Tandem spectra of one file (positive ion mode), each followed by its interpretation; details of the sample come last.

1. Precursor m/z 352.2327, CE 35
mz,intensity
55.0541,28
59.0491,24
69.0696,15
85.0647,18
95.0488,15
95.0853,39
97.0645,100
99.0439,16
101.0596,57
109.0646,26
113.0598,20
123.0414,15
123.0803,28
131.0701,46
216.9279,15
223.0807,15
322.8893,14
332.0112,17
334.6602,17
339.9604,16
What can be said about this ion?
Ion C16H34NO7+, likely [M+NH4]+ of C16H30O7; structure open. (p = 0.88). Eluted at 663 s.
Assigned peaks: m/z 55.0541 C4H7+; m/z 59.0491 C3H7O+; m/z 69.0696 C5H9+; m/z 85.0647 C5H9O+; m/z 95.0488 C6H7O+; m/z 95.0853 C7H11+; m/z 97.0645 C6H9O+; m/z 99.0439 C5H7O2+; m/z 101.0596 C5H9O2+; m/z 109.0646 C7H9O+; m/z 113.0598 C6H9O2+; m/z 123.0803 C8H11O+; m/z 131.0701 C6H11O3+; m/z 223.0807 C8H15O7+

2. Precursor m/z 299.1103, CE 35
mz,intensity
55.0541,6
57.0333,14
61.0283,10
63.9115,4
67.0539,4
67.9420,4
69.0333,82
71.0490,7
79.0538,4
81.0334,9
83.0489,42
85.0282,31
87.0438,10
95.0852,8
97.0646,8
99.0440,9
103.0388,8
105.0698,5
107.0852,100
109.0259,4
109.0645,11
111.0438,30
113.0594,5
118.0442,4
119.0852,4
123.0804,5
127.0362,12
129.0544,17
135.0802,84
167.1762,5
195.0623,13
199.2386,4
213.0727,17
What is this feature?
Tentatively 3R-[3R-(3R-Hydroxybutyryloxy)-butyryloxy)buteric acid, CC(O)CC(=O)OC(C)CC(=O)OC(C)CC(=O)O (C12H20O7, [M+Na]+). Another ion of the same compound would help confirm this. (p = 0.64). Eluted at 664 s.
Assigned peaks: m/z 55.0541 C4H7+; m/z 57.0333 C3H5O+; m/z 61.0283 C2H5O2+; m/z 67.0539 C5H7+; m/z 69.0333 C4H5O+; m/z 71.0490 C4H7O+; m/z 79.0538 C6H7+; m/z 81.0334 C5H5O+; m/z 83.0489 C5H7O+; m/z 85.0282 C4H5O2+; m/z 87.0438 C4H7O2+; m/z 95.0852 C7H11+; m/z 97.0646 C6H9O+; m/z 99.0440 C5H7O2+; m/z 103.0388 C4H7O3+; m/z 105.0698 C8H9+; m/z 107.0852 C8H11+; m/z 109.0645 C7H9O+; m/z 111.0438 C6H7O2+; m/z 113.0594 C6H9O2+; m/z 123.0804 C8H11O+; m/z 127.0362 C4H8NaO3+; m/z 129.0544 C6H9O3+; m/z 135.0802 C9H11O+; m/z 195.0623 C8H12NaO4+; m/z 213.0727 C8H14NaO5+ (loss of C4H6O2)

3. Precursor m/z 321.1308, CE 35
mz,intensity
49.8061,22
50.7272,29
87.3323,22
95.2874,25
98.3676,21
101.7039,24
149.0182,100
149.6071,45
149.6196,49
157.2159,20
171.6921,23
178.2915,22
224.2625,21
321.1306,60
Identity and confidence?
The ion is C15H22NaO6+. Another ion of the same compound would help confirm this. Much of the strong signal is not assigned to this ion. Eluted at 666 s.

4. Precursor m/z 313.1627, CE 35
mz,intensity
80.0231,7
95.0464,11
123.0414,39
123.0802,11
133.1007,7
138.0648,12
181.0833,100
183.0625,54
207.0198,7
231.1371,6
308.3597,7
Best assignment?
Ion C14H26NaO6+, likely [M+Na]+ of C14H26O6; structure open. (p = 0.86). Eluted at 668 s.
Assigned peaks: m/z 95.0464 C4H8NaO+; m/z 123.0414 C5H8NaO2+; m/z 123.0802 C8H11O+; m/z 133.1007 C10H13+; m/z 181.0833 C8H14NaO3+; m/z 183.0625 C7H12NaO4+

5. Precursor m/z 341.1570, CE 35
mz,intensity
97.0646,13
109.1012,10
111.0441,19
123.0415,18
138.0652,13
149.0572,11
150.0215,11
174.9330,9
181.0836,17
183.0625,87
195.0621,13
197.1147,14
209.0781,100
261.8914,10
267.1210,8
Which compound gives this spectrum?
Ion C15H26NaO7+, likely [M+Na]+ of C15H26O7; structure open. (p = 0.71). Eluted at 668 s.
Assigned peaks: m/z 97.0646 C6H9O+; m/z 109.1012 C8H13+; m/z 111.0441 C6H7O2+; m/z 123.0415 C5H8NaO2+; m/z 149.0572 C7H10NaO2+; m/z 181.0836 C8H14NaO3+; m/z 183.0625 C7H12NaO4+; m/z 195.0621 C8H12NaO4+; m/z 197.1147 C9H18NaO3+; m/z 209.0781 C9H14NaO4+

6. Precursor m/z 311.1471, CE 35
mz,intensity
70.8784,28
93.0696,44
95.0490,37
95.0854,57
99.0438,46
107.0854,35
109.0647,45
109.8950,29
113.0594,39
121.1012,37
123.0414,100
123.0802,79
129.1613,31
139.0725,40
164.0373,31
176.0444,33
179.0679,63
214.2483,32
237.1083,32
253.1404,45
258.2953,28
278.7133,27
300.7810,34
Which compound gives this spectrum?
Best ion formula, uncertain: C14H24NaO6+. The call may need more than this one scan. (p = 0.60) The spectrum may be mixed. Eluted at 669 s.
Assigned peaks: m/z 93.0696 C7H9+; m/z 95.0490 C6H7O+; m/z 95.0854 C7H11+; m/z 99.0438 C5H7O2+; m/z 107.0854 C8H11+; m/z 109.0647 C7H9O+; m/z 113.0594 C6H9O2+; m/z 121.1012 C9H13+; m/z 123.0414 C5H8NaO2+; m/z 123.0802 C8H11O+; m/z 139.0725 C6H12NaO2+; m/z 179.0679 C8H12NaO3+; m/z 237.1083 C11H18NaO4+ (loss of C3H6O2); m/z 253.1404 C12H22NaO4+ (loss of C2H2O2)

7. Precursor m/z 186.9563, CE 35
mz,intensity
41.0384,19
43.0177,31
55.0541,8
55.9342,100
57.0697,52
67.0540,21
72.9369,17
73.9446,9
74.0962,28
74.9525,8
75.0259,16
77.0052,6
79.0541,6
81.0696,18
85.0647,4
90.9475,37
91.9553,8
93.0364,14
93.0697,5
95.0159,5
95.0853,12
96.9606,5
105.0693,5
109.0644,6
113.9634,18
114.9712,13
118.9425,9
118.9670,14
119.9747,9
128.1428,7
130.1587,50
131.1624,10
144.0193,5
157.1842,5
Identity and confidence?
Probably not a sample metabolite as such: iron adduct ion, FeC4H5NO4+. (p = 0.89). Eluted at 670 s.

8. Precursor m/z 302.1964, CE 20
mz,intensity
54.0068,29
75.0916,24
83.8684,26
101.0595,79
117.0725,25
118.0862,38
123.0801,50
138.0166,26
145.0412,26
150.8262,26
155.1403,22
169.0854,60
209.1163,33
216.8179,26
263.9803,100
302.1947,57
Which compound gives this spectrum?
Best ion formula, uncertain: C15H28NO5+. This scan alone may not settle the call. Much of the strong signal is not assigned to this ion. Eluted at 670 s.

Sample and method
Sample origin: Homo sapiens
Acquired on: Thermo Orbitrap Fusion Lumos Tribrid
Study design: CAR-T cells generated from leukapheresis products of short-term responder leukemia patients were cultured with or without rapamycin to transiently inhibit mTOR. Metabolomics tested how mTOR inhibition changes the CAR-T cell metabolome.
Method: reversed-phase positive mode
Health: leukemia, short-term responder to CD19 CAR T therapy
Treatment: rapamycin (mTOR inhibitor)
Material: CAR-T cells
Sample: outcome: Short term responders
Dataset: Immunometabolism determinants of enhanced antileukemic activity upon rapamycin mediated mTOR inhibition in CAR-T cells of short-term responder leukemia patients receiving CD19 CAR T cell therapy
